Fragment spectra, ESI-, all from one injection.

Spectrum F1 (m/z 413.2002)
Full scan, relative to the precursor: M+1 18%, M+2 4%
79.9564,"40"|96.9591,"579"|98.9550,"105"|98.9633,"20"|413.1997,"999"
Tentative composition C21H33O6S-. This ion alone may not settle the call. It comes off at 2.9 min.

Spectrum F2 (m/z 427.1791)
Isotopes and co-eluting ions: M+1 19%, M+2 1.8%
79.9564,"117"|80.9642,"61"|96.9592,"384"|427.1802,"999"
Composition C21H31O7S-; not identified further. This scan alone may not settle the call. It comes off at 3.0 min.

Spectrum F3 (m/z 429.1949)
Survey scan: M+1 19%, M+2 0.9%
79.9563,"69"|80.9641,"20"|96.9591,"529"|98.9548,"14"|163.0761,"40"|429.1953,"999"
Ion C21H33O7S-, likely [M-H]- of C21H34O7S; structure open. It comes off at 3.1 min.

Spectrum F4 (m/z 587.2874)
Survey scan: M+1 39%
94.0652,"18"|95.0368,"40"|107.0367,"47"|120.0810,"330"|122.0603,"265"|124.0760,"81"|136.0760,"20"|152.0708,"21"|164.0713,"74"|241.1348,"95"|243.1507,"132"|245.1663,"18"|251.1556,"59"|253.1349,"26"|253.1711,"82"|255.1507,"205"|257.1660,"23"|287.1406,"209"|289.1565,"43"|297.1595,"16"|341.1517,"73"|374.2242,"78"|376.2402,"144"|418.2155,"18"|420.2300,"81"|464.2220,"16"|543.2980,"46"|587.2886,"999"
Ion C33H39N4O6-, likely [M-H]- of C33H40N4O6; structure open. Class: Tetrapyrroles and derivatives. (p = 0.95). It comes off at 3.5 min.
Annotated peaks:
- 587.2886 precursor
- 543.2980 C32H39N4O4- (loss of CO2)
- 420.2300 C25H30N3O3-
- 418.2155 C25H28N3O3-
- 376.2402 C24H30N3O-
- 374.2242 C24H28N3O-
- 341.1517 C19H21N2O4-
- 289.1565 C16H21N2O3-
- 287.1406 C16H19N2O3-
- 257.1660 C16H21N2O-
- 255.1507 C16H19N2O-
- 253.1711 C17H21N2-
- 253.1349 C16H17N2O-
- 251.1556 C17H19N2-
- 245.1663 C15H21N2O-
- 243.1507 C15H19N2O-
- 241.1348 C15H17N2O-
- 164.0713 C9H10NO2-
- 124.0760 C5H8N4-•
- 122.0603 C5H6N4-•
- 107.0367 C4H3N4-
Candidates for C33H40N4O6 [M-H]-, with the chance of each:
- C=CC1=C(C)C(Cc2[nH]c(Cc3[nH]c(CC4NC(=O)C(C)=C4C=C)c(C)c3CCC(=O)O)c(CCC(=O)O)c2C)NC1=O 0.30
- C=CC1=C(C)C(=O)NC1Cc1[nH]c(Cc2[nH]c3c(c2C)C(=O)CC3=C2NC(C(=O)O)C(C)C2CCC(=O)O)c(CC)c1C 0.04
- other 0.66

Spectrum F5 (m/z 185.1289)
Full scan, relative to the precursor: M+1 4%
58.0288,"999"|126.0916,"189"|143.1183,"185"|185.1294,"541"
Ion C9H17N2O2-, likely [M-H]- of C9H18N2O2; structure open. It comes off at 3.6 min.

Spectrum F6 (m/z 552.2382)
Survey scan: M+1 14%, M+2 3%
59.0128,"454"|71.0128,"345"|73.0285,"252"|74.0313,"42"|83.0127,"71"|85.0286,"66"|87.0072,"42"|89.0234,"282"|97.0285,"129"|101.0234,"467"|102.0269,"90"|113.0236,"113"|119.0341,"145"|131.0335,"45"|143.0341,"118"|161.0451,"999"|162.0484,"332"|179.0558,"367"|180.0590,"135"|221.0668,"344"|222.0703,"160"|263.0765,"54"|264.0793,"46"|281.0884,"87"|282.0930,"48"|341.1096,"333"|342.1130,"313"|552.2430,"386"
Tentative formulas, best first: C26H38N3O8S-, score 0.13. It comes off at 3.6 min.

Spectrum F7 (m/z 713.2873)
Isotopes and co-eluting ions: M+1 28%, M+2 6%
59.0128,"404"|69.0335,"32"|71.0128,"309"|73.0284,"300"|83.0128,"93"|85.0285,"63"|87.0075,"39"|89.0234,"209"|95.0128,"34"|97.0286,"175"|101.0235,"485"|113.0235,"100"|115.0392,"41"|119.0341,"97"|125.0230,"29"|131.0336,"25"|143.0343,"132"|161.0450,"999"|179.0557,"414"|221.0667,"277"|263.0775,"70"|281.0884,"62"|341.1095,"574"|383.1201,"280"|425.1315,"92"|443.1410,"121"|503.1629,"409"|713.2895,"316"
Tentative formulas, best first: C24H50N4O18P-, score 0.15. It comes off at 3.7 min.

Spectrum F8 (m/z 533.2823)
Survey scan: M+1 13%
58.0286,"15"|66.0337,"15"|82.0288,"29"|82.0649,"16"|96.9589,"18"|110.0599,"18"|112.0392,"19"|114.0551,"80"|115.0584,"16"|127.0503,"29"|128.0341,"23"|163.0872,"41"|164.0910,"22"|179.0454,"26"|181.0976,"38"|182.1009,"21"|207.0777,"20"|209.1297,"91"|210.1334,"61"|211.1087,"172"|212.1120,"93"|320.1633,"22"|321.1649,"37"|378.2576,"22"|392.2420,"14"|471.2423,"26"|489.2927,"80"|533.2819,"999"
Composition C26H38N5O7-; not identified further. Class: Polypeptides. The selected precursor is its M+1 isotope peak. (p = 0.97). It comes off at 3.7 min.

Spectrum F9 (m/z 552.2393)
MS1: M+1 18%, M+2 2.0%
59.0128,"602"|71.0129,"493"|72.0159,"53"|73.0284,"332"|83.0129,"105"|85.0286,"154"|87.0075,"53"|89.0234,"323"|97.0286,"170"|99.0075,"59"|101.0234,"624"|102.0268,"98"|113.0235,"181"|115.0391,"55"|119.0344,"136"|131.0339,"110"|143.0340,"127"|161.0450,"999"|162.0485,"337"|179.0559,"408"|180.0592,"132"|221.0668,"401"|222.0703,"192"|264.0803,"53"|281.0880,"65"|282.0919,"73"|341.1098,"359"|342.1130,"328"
Tentative composition C24H39O14-. The selected precursor is its M+1 isotope peak. It comes off at 4.2 min.

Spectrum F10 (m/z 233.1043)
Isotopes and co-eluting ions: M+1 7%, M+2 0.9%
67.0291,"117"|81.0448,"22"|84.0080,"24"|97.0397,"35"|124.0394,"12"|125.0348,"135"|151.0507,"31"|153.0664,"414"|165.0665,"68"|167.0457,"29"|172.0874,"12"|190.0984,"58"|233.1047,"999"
[M-H]- of C11H14N4O2; best candidate, uncertain: Cyclo(his-pro), O=C1C(Cc2cnc[nH]2)N=C(O)C2CCCN12. This spectrum alone may not be enough to confirm it. (p = 0.53). It comes off at 4.6 min.
Annotated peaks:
- 233.1047 precursor
- 190.0984 C10H12N3O- (loss of HNCO)
- 165.0665 C8H9N2O2- (loss of C3H4N2)
- 153.0664 C7H9N2O2- (loss of C4H4N2)
- 151.0507 C7H7N2O2- (loss of C4H6N2)
Candidates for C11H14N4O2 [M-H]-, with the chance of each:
- Cyclo(his-pro), O=C1C(Cc2cnc[nH]2)N=C(O)C2CCCN12 0.53
- C=C1NC(=O)C(Cc2cnc[nH]2)N(CC)C1=O (in silico) 0.03
- other 0.44

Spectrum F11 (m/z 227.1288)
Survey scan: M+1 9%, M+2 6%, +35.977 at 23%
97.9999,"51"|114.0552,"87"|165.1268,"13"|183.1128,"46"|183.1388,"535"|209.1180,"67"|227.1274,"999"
Mass differences fit H2O to 209.1180, CO2 to 183.1388. Tentative formulas, best first: C12H19O4-, score 0.90. The first would be C12H20O4 as [M-H]-. If C12H19O4-: fragment formulas: 209.1180 C12H17O3-, 183.1388 C11H19O2-. It comes off at 4.8 min.

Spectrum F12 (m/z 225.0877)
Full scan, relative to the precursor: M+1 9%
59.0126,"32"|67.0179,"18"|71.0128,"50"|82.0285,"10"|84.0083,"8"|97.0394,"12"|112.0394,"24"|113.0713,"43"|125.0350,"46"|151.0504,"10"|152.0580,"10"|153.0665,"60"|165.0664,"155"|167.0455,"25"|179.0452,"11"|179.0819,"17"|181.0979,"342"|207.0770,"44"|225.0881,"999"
Mass differences fit H2O to 207.0770, CO2 to 181.0979, C2H4O2 to 165.0664. Tentative formulas, best first: C10H13N2O4-, score 0.85. If C10H13N2O4-: fragments: 207.0770 C10H11N2O3-, 181.0979 C9H13N2O2-, 179.0819 C9H11N2O2-, 167.0455 C7H7N2O3-, 165.0664 C8H9N2O2-, 153.0665 C7H9N2O2-, 125.0350 C5H5N2O2-, 113.0713 C5H9N2O-. It comes off at 5.2 min.

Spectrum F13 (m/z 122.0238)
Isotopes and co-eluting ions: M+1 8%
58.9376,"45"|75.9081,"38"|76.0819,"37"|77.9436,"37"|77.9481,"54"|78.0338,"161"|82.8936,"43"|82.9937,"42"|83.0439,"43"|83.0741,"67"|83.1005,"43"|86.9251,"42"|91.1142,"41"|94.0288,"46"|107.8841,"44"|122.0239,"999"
Mass differences fit CO to 94.0288, CO2 to 78.0338. It comes off at 5.2 min.

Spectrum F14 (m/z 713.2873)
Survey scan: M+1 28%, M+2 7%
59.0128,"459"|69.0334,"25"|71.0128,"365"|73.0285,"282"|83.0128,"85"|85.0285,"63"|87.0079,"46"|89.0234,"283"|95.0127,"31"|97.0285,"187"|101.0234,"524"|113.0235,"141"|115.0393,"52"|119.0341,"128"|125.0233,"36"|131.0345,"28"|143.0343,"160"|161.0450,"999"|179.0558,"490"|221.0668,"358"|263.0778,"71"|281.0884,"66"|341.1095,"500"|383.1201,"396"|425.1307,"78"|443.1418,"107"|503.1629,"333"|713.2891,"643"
Tentative formulas, best first: C24H50N4O18P-, score 0.11. It comes off at 5.5 min.

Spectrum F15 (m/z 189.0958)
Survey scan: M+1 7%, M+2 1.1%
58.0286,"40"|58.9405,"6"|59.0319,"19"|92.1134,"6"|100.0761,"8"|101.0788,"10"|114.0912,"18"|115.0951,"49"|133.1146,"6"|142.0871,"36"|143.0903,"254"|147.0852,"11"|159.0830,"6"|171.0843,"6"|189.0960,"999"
Mass differences fit CH2O2 to 143.0903. Tentative formulas, best first: C9H17O2S-, score 0.68. If C9H17O2S-: peaks explained: 147.0852 C7H15OS-, 143.0903 C8H15S-. It comes off at 5.7 min.

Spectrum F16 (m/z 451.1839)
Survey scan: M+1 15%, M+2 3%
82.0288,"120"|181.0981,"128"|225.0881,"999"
Tentative composition C20H27N4O8-. This ion alone may not settle the call. (p = 0.81). It comes off at 5.7 min.
Annotated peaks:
- 225.0881 C10H13N2O4-
- 181.0981 C9H13N2O2-

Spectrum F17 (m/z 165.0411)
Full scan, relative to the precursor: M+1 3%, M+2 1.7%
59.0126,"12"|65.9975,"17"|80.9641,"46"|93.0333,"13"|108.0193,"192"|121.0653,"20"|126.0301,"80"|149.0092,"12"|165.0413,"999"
Composition C6H5N4O2-; not identified further. It comes off at 5.8 min.

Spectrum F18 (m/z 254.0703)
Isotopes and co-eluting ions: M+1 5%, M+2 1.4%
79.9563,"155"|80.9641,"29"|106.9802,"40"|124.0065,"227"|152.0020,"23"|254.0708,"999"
Ion C8H16NO6S-, likely [M-H]- of C8H17NO6S; structure open. It comes off at 5.9 min.

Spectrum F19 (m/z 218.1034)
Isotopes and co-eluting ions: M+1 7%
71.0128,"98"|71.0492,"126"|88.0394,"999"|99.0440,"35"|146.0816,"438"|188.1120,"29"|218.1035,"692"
Composition C9H16NO5-; not identified further. It comes off at 6.0 min.

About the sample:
Sample origin: Homo sapiens
MS platform: Thermo Q Exactive HF hybrid Orbitrap
Time: infancy
Clinical group: not peanut allergic (tolerant)
Material: feces
Sample: chromatography: HILIC; SeQuant ZIC-pHILIC (150 x 2.1 mm,5um); allergic infant: Tolerant infant
Dataset: Stool global metabolite levels in peanut allergy (Part 2)
